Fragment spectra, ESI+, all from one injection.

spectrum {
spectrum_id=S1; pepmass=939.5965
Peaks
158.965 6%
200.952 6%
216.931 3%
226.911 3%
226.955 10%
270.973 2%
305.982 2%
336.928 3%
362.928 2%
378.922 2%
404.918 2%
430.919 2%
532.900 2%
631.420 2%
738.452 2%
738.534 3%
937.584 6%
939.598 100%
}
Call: Ion formula probably C51H88O13P+. A better scan would help confirm this. tR 8.6 min.

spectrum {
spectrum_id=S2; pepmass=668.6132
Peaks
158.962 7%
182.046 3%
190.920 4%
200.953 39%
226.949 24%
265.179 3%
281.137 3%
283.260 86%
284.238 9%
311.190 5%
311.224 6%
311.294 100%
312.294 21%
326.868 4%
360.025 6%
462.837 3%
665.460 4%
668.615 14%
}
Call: Ion formula probably C41H82NO5+. tR 8.6 min.
Assigned peaks: 283.260 C18H35O2+; 284.238 C20H30N+; 311.294 C20H39O2+; 668.615 C41H82NO5+ precursor

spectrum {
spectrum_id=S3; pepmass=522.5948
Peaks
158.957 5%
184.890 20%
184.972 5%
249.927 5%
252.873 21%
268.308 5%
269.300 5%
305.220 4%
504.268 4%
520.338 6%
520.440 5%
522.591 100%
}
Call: Reads as inorganic or metal-containing ion. A better scan would help confirm this. Estimated probability 0.78. tR 8.8 min.

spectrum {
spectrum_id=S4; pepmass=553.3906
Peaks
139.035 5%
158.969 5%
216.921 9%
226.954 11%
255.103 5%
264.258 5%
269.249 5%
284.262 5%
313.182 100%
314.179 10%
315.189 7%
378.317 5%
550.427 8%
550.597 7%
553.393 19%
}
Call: Ion formula probably C30H58NaO5S+. A better scan would help confirm this. Estimated probability 0.69. tR 8.8 min.
Assigned peaks: 139.035 C5H8NaO3+; 269.249 C17H33O2+; 553.393 C30H58NaO5S+ precursor
Ranked candidates for C30H58O5S [M+Na]+: Didodecyl 3,3'-sulphinylbispropionate, CCCCCCCCCCCCOC(=O)CC[S+]([O-])CCC(=O)OCCCCCCCCCCCC, p=0.24; other, p=0.76

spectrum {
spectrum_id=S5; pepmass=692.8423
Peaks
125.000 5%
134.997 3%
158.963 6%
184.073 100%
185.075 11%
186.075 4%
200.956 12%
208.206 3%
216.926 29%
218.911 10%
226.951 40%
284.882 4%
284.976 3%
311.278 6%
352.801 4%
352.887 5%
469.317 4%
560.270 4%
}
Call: Reads as inorganic or metal-containing ion. A better scan would help confirm this. Estimated probability 0.75. tR 8.9 min.

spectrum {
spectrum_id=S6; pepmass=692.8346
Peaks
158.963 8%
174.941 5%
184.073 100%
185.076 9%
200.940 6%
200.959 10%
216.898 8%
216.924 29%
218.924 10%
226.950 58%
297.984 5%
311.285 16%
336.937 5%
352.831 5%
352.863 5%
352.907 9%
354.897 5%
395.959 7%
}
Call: Reads as inorganic or metal-containing ion. Estimated probability 0.80. tR 9.0 min.

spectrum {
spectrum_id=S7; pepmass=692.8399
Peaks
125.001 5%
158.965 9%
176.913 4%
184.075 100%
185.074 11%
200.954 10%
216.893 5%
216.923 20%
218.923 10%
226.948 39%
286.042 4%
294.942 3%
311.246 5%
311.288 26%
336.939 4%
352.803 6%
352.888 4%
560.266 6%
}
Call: Reads as inorganic or metal-containing ion. Estimated probability 0.80. tR 9.0 min.

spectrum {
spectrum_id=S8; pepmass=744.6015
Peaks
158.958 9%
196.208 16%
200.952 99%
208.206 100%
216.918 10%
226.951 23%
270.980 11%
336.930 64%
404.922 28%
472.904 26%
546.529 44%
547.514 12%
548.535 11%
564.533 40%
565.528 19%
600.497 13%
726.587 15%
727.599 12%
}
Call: Ion formula probably C42H82NO9+. A better scan would help confirm this. Some main peaks are unassigned, so the spectrum may be mixed. tR 9.0 min.

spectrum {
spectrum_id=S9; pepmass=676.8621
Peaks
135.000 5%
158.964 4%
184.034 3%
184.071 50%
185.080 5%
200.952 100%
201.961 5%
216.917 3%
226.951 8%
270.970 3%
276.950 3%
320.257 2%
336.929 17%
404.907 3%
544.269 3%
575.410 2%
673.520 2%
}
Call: Reads as inorganic or metal-containing ion. Estimated probability 0.80. tR 9.1 min.

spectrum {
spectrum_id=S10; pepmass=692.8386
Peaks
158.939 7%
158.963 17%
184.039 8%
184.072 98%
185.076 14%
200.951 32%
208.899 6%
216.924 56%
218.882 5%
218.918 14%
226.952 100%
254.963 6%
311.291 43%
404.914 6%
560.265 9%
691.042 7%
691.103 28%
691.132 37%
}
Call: Reads as inorganic or metal-containing ion. Estimated probability 0.80. tR 9.1 min.

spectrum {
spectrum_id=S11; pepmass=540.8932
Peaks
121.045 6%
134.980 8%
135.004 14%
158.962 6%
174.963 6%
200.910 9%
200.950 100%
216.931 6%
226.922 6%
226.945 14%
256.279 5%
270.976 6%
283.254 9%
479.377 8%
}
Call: Reads as inorganic or metal-containing ion. A better scan would help confirm this. Estimated probability 0.77. tR 9.2 min.

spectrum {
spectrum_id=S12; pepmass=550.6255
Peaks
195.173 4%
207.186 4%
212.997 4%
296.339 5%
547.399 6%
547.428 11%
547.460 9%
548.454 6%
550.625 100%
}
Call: Ion formula probably C38H80N+. A better scan would help confirm this. tR 9.2 min.

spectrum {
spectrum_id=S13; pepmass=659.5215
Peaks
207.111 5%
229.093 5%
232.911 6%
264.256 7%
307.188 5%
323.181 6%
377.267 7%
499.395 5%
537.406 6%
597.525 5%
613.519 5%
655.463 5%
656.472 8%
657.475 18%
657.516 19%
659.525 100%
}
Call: Ion formula probably C39H72NaO6+. A better scan would help confirm this. tR 9.2 min.

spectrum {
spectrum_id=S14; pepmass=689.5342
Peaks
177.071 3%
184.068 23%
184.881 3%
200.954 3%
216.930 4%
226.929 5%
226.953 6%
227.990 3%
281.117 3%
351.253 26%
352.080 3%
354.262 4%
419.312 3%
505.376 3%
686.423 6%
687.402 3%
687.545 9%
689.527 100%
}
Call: Ion formula probably C40H74NaO7+. tR 9.2 min.
Assigned peaks: 177.071 C14H9+; 689.527 C40H74NaO7+ precursor

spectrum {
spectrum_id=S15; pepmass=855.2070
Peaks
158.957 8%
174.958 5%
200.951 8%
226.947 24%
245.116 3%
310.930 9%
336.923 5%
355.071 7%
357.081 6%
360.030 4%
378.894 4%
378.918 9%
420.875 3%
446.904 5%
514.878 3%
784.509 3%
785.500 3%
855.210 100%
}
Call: Ion formula probably C42H40NaO18+. A better scan would help confirm this. tR 9.3 min.

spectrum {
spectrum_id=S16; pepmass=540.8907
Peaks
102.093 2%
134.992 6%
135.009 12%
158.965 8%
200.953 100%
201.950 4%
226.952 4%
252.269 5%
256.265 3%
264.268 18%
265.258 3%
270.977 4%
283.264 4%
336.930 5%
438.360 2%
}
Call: Reads as inorganic or metal-containing ion. Estimated probability 0.80. tR 9.3 min.

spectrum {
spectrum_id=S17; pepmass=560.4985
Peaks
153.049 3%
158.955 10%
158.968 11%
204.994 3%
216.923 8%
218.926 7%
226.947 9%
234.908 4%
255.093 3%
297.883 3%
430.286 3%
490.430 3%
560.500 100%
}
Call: Reads as inorganic or metal-containing ion. A better scan would help confirm this. Estimated probability 0.76. tR 9.4 min.

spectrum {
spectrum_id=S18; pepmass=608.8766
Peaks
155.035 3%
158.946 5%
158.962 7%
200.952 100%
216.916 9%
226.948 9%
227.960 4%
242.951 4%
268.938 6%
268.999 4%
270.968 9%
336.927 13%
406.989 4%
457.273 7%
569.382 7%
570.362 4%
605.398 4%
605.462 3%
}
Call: Reads as inorganic or metal-containing ion. Estimated probability 0.80. tR 9.4 min.

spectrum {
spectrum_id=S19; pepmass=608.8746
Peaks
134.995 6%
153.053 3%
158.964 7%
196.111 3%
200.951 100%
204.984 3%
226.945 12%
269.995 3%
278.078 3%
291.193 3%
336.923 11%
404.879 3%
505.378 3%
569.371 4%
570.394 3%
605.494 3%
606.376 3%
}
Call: Reads as inorganic or metal-containing ion. Estimated probability 0.80. tR 9.4 min.

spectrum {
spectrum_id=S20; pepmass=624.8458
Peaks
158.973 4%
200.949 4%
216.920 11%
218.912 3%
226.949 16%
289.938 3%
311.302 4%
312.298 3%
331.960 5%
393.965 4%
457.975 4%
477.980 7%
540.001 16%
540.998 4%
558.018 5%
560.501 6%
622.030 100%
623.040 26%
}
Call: Reads as inorganic or metal-containing ion. A better scan would help confirm this. Estimated probability 0.78. tR 9.5 min.

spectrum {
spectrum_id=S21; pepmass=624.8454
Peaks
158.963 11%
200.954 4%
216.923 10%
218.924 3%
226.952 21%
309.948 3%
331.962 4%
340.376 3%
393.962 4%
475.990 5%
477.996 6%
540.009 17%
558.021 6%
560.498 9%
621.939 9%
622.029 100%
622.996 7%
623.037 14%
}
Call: Reads as inorganic or metal-containing ion. A better scan would help confirm this. Estimated probability 0.78. tR 9.5 min.

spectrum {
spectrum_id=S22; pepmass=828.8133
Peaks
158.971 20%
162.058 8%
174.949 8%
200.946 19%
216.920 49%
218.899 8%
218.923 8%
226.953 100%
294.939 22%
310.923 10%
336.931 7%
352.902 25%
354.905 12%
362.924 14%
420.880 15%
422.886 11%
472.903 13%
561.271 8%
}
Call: Probably not a sample metabolite as such: salt cluster ion, C11H11O22ClNa13+. A better scan would help confirm this. Estimated probability 0.63. tR 9.5 min.

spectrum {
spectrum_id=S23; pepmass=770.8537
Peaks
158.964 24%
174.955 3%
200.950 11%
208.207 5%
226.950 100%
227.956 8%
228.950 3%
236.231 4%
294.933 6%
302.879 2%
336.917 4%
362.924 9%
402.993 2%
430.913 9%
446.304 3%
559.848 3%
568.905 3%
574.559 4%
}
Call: Probably not a sample metabolite as such: salt cluster ion, C11H7O18F6Na10+. Estimated probability 0.90. tR 9.5 min.

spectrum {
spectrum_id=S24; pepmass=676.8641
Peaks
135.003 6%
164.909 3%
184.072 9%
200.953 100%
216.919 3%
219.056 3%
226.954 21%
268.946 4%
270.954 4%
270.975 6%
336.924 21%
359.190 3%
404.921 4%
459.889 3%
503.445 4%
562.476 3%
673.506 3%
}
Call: Reads as inorganic or metal-containing ion. Estimated probability 0.80. tR 9.5 min.

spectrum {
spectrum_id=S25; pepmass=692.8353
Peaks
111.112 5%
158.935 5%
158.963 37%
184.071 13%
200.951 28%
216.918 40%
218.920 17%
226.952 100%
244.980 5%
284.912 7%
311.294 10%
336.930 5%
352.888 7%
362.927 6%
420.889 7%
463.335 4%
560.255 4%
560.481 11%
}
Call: Reads as inorganic or metal-containing ion. Estimated probability 0.80. tR 9.6 min.

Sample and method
Source given for the study: animalia
Acquired on: maXis
Preparation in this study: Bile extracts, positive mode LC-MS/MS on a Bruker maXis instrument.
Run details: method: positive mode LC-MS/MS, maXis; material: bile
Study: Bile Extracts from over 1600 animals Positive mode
Tags: Bile Acids, Animals, Bile Salts
